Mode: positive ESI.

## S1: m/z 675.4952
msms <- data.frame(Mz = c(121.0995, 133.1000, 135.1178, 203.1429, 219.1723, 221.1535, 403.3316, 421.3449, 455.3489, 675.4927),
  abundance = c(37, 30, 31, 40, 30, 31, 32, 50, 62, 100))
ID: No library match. No formula scored well. tR 16.6 min.

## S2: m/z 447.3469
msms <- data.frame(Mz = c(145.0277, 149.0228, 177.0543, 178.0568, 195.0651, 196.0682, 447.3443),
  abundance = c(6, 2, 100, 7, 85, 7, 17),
  ion = c("C9H5O2+", NA, "C10H9O3+", NA, "C10H11O4+", NA, "C28H47O4+ precursor"))
ID: Likely formula C28H46O4 ([M+H]+, ion C28H47O4+). This scan alone may not settle the call. tR 16.7 min.
Candidates for C28H46O4 [M+H]+, with the chance of each: CC(CCC(=O)OCC=CCO)C1CCC2C3CCC4CC(O)CCC4(C)C3CCC12C: 0.07; CC(CC(=O)OCC(C)(C)C)C1CCC2C3C(O)CC4CC(=O)CCC4(C)C3CCC12C: 0.04; Didecyl phthalate, CCCCCCCCCCOC(=O)c1ccccc1C(=O)OCCCCCCCCCC: 0.03; not listed: 0.86

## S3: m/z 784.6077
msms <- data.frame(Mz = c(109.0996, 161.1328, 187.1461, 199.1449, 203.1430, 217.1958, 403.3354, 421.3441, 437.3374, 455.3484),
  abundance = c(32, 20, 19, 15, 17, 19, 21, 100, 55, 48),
  ion = c("C8H13+", NA, "C14H19+", NA, NA, NA, "C30H43+", "C30H45O+", "C30H45O2+", "C30H47O3+"))
ID: Likely formula C48H78O7 ([M+NH4]+, ion C48H82NO7+). tR 16.6 min.
Candidates for C48H78O7 [M+NH4]+, with the chance of each: CC(CCC(=O)OC1CCC2(C)C(C1)CC(O)C1C2CCC2(C)C(C(C)CCC(=O)O)CCC12)C1CCC2C3C(O)CC4CC(O)CCC4(C)C3CCC12C: 0.15; CC(CCC(=O)OC1CC2CC(O)CCC2(C)C2CCC3(C)C(C(C)CCC(=O)O)CCC3C12)C1CCC2C3C(O)CC4CC(O)CCC4(C)C3CCC12C: 0.06; CC(CCC(=O)OC1CCC2(C)C(CCC3C2CC(O)C2(C)C(C(C)CCC(=O)O)CCC32)C1)C1CCC2C3CCC4CC(O)CCC4(C)C3CC(O)C12C: 0.06; CC(CCC(=O)OC1CCC2(C)C(CCC3C2CC(O)C2(C)C(C(C)CCC(=O)O)CCC32)C1)C1CCC2C3C(O)CC4CC(O)CCC4(C)C3CCC12C: 0.06; CC(CCC(=O)O)C1CCC2C3C(O)CC4CC(OC(=O)CCC(C)C5CCC6C7CCC8CC(O)CCC8(C)C7CC(O)C56C)CCC4(C)C3CCC12C: 0.05; not listed: 0.62

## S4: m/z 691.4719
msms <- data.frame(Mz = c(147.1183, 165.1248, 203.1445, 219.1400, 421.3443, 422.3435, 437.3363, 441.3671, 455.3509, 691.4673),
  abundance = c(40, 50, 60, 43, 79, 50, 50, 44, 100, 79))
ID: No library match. No formula scored well. tR 16.6 min.

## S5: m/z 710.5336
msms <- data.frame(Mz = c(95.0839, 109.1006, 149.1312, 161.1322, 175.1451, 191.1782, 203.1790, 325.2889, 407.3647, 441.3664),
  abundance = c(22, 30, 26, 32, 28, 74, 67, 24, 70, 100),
  ion = c(NA, "C8H13+", "C11H17+", NA, NA, "C14H23+", "C15H23+", NA, "C30H47+", NA))
ID: Ion formula probably C44H72NO6+. tR 16.7 min.

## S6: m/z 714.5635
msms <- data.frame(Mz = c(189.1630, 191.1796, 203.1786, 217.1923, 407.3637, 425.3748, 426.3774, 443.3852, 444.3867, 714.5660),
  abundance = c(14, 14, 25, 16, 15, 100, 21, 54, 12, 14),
  ion = c("C14H21+", NA, "C15H23+", NA, "C30H47+", "C30H49O+", NA, "C30H51O2+", NA, "C44H76NO6+ precursor"))
ID: Ion formula probably C44H76NO6+. tR 16.7 min.

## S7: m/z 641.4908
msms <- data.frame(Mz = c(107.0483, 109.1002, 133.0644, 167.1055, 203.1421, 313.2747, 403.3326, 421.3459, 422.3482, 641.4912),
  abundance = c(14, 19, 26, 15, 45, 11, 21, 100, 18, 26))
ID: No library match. No formula scored well. Small ions: 109.1002 C8H13+. tR 16.8 min.

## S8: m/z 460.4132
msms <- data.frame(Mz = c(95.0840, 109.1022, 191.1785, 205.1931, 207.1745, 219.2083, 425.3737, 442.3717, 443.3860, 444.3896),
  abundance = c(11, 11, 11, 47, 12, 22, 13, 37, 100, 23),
  ion = c("C7H11+", NA, "C14H23+", "C15H25+", NA, NA, "C30H49O+ (loss of H2O + NH3)", NA, "C30H51O2+ (loss of NH3)", NA))
ID: Likely formula C30H50O2 ([M+NH4]+, ion C30H54NO2+). This scan alone may not settle the call. tR 16.7 min.

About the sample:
Species: Euphorbia amygdaloides
MS platform: Maxis II q-TOF
Preparation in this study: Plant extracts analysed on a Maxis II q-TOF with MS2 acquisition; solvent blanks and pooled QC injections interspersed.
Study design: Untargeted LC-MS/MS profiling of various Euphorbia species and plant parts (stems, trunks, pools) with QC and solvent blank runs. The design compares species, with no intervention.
Project: Various plant parts
Repository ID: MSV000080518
